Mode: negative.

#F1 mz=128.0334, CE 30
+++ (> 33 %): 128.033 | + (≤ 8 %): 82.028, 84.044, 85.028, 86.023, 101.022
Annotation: Precursor loses HCN to 101.022, HNCO to 85.028, CO2 to 84.044, CH2O2 to 82.028. RT 2.8 min.

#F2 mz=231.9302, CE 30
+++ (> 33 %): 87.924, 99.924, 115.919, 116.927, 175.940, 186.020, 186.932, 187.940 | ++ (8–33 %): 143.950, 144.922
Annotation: Likely inorganic or metal-containing ion. Estimated probability 0.80. RT 2.9 min.

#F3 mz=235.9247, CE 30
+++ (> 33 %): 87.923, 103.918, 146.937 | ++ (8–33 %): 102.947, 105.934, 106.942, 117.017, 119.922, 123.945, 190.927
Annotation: Likely inorganic or metal-containing ion. Estimated probability 0.80. RT 2.8 min.

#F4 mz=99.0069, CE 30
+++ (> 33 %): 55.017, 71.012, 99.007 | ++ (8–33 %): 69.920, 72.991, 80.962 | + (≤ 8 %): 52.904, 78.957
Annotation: Precursor loses CO to 71.012, CO2 to 55.017. RT 2.8 min.

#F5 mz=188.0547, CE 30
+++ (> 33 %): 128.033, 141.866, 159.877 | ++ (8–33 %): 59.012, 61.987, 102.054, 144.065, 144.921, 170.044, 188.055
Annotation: The ion is C7H10NO5-. Some main peaks are unassigned, so the spectrum may be mixed. The spectrum may be mixed. RT 2.9 min.

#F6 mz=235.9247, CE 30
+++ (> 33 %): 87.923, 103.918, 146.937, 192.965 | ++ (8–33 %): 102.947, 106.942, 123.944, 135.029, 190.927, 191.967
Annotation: Likely inorganic or metal-containing ion. Estimated probability 0.80. RT 2.7 min.

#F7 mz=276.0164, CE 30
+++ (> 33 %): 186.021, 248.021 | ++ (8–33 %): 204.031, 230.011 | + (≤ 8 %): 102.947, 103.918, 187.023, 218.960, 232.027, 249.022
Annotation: Precursor loses CO to 248.021, CH2O2 to 230.011. RT 2.8 min.

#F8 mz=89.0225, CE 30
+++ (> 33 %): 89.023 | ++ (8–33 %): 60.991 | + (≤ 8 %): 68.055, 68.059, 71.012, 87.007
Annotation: Precursor loses H2O to 71.012, C2H4 to 60.991. RT 2.9 min.

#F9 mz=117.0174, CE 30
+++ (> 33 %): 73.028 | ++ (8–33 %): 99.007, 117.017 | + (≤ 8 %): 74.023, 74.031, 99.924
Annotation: Precursor loses H2O to 99.007, CO2 to 73.028. RT 2.8 min.

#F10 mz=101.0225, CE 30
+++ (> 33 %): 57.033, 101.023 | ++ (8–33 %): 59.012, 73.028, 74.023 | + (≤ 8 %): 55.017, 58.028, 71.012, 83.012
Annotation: Precursor loses CO to 73.028, C2H2O to 59.012, CO2 to 57.033. RT 2.8 min.

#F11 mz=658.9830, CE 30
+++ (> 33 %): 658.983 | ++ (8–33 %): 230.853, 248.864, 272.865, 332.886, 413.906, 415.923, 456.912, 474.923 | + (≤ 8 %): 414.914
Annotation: Likely inorganic or metal-containing ion. Estimated probability 0.80. RT 2.7 min.

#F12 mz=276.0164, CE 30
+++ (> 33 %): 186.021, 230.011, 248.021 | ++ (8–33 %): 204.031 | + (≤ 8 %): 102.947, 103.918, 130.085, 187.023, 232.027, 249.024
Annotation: Precursor loses CO to 248.021, CH2O2 to 230.011. RT 2.9 min.

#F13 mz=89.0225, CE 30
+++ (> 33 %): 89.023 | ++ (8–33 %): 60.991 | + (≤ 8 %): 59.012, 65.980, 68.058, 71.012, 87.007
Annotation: Precursor loses H2O to 71.012, C2H4 to 60.991. RT 2.8 min.

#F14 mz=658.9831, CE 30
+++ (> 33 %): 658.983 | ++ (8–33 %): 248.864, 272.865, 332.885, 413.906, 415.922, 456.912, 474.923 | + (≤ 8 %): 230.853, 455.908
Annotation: Likely inorganic or metal-containing ion. Estimated probability 0.80. RT 2.8 min.

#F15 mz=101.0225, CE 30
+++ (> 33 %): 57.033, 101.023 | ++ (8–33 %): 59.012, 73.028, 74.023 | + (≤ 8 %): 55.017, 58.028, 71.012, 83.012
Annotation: Precursor loses CO to 73.028, C2H2O to 59.012, CO2 to 57.033. RT 2.9 min.

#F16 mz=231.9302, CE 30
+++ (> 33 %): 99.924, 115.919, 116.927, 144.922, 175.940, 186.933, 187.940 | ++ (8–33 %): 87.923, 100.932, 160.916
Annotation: Likely inorganic or metal-containing ion. Estimated probability 0.80. RT 2.8 min.

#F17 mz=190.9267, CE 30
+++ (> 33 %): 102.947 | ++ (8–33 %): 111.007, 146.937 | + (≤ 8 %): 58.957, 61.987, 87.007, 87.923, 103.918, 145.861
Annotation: Likely inorganic or metal-containing ion. Estimated probability 0.80. RT 2.7 min.

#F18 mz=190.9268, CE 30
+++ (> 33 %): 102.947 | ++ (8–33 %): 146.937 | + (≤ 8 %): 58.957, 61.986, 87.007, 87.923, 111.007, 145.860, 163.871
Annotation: Likely inorganic or metal-containing ion. Estimated probability 0.80. RT 2.9 min.

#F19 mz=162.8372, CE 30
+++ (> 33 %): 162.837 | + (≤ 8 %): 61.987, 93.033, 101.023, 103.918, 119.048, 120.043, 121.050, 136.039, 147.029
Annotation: No confident match or formula. RT 2.7 min.

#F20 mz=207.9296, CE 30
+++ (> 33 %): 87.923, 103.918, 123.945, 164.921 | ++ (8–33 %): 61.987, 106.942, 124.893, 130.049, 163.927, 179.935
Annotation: Likely inorganic or metal-containing ion. Estimated probability 0.80. RT 2.8 min.

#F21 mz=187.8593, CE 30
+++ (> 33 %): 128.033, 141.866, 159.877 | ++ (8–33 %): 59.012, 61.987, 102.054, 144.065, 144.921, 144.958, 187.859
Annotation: Likely inorganic or metal-containing ion. Estimated probability 0.80. The spectrum may be mixed. RT 2.7 min.

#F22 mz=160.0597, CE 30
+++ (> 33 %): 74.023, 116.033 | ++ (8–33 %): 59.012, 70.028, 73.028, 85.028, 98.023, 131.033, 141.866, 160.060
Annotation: C6H10NO4-; most likely C6H11NO4 as [M-H]-. No structure assigned. Some main peaks are unassigned, so the spectrum may be mixed. The spectrum may be mixed. RT 2.7 min.

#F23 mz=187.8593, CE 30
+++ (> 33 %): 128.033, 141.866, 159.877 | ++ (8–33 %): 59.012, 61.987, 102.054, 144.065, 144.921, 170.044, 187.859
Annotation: Likely inorganic or metal-containing ion. Estimated probability 0.80. The spectrum may be mixed. RT 2.9 min.

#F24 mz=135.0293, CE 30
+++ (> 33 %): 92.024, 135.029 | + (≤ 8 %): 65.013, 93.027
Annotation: Tentative composition C4H7O5-. Another ion of the same compound would help confirm this. RT 2.8 min.

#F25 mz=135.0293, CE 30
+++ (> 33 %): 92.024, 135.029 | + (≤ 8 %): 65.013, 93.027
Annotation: Tentative composition C4H7O5-. Another ion of the same compound would help confirm this. RT 2.7 min.

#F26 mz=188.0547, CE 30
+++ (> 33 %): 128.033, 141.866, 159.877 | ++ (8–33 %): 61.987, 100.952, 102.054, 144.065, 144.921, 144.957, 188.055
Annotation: The ion is C7H10NO5-. Some main peaks are unassigned, so the spectrum may be mixed. The spectrum may be mixed. RT 2.8 min.

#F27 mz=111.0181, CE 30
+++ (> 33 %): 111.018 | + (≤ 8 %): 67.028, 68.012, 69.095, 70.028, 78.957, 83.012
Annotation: Precursor loses HNCO to 68.012, CO2 to 67.028. RT 2.7 min.

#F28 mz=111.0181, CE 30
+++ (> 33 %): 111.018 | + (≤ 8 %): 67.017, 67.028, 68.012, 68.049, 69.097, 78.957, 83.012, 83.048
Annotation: Precursor loses HNCO to 68.012, CO2 to 67.028. RT 2.8 min.

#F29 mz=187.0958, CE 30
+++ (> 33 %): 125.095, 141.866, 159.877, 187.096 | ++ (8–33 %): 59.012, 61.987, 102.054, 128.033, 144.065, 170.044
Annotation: Tentative composition C9H15O4-. Some main peaks are unassigned, so the spectrum may be mixed. The spectrum may be mixed. RT 2.9 min.

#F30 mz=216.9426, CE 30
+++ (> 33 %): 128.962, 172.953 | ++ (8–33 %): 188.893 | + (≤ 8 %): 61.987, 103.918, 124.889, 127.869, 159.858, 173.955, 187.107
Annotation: Likely inorganic or metal-containing ion. Estimated probability 0.80. RT 2.8 min.

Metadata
Source: Homo sapiens
This injection: method: negative mode, HSS T3 reversed phase; time: 72 h pyruvate deprivation; material: colorectal cancer cells; strain: RKO; genotype: SIRT3 knockdown (shSIRT3); treatment: nicotinamide 10 mM for 6 h, then pyruvate deprivation
Project: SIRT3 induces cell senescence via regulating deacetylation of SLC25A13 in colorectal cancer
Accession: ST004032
